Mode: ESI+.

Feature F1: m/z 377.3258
195.1225 ... 17 [C8H19O5+]
177.1120 ... 4
151.0965 ... 6 [C6H15O4+]
133.0859 ... 32
107.0705 ... 7 [C4H11O3+]
90.0635 ... 4
89.0601 ... 100
74.0970 ... 4
71.0861 ... 3
57.0706 ... 5 [C4H9+]
Annotation: [M+H]+ of C21H44O5; a weak lead is 2-[2-[2-(2-tridecoxyethoxy)ethoxy]ethoxy]ethanol, CCCCCCCCCCCCCOCCOCCOCCOCCO or something close to it. Elutes at 327 s.
Ranked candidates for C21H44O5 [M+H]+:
2-[2-[2-(2-tridecoxyethoxy)ethoxy]ethoxy]ethanol, CCCCCCCCCCCCCOCCOCCOCCOCCO, p=57%
something else, p=43%

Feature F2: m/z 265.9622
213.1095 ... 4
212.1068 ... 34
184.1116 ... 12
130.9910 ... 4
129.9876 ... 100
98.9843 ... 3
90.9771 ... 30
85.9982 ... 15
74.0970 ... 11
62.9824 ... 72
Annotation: Likely inorganic or metal-containing ion. A better scan would help confirm this. Elutes at 327 s.

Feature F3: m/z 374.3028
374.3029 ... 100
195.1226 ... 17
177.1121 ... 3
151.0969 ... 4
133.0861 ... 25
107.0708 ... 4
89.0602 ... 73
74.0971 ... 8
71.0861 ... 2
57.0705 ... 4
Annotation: Small ions: 151.0969 C6H15O4+, 133.0861 C6H13O3+, 107.0708 C4H11O3+, 89.0602 C4H9O2+. Often a marker: 133.0861 (polyethylene glycol unit), 89.0602 (polyethylene glycol unit); isomers are possible. No confident formula. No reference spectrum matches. Elutes at 328 s.

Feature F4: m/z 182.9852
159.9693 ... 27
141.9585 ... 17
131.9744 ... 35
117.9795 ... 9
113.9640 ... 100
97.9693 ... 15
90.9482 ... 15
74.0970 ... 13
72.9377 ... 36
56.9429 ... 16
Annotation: Likely inorganic or metal-containing ion. Elutes at 328 s.

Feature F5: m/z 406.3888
195.1228 ... 11
133.0860 ... 17
89.0602 ... 43
85.1016 ... 9 [C6H13+]
75.1001 ... 5
74.0970 ... 100
73.0290 ... 34 [C3H5O2+]
71.0861 ... 13 [C5H11+]
57.0706 ... 28 [C4H9+]
Annotation: Tentative composition C23H52NO4+. Elutes at 331 s.

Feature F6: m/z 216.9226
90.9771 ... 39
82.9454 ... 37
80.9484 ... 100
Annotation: Reads as salt cluster ion (C2O2ClF3Na3+). Elutes at 331 s.

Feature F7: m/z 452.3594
239.1494 ... 15 [C10H23O6+]
216.9896 ... 22
133.0860 ... 46 [C6H13O3+]
129.9877 ... 9
89.0602 ... 100 [C4H9O2+]
85.1016 ... 11 [C6H13+]
74.0970 ... 75
73.0290 ... 35 [C3H5O2+]
71.0861 ... 16 [C5H11+]
57.0706 ... 27 [C4H9+]
Annotation: Tentative composition C23H50NO7+. Elutes at 331 s.

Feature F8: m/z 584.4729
371.2274 ... 3
177.1121 ... 11 [C8H17O4+]
134.0893 ... 3
133.0860 ... 49 [C6H13O3+]
90.0635 ... 5
89.0602 ... 100 [C4H9O2+]
87.0446 ... 4 [C4H7O2+]
Annotation: [M+NH4]+ of C30H62O9; a weak lead is CCCCCCCCCCCCCCOCCOCCOCCOCCOCCOCCOCCOCCO or something close to it. Likely class: Organooxygen compounds. Elutes at 331 s.
Ranked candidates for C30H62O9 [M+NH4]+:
CCCCCCCCCCCCCCOCCOCCOCCOCCOCCOCCOCCOCCO, p=59%
something else, p=41%

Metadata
Mass spectrometer: Q Exactive HF
Preparation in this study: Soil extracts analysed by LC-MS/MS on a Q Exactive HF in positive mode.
Study design: Non-targeted LC-MS/MS profiling of the soil metabolome from a forest, sampled. The runs are soil samples with blanks and pooled QC; no treatment groups are defined.
Run type: pooled QC
Title: Tuebingen Forest Soil Meta-Metabolome
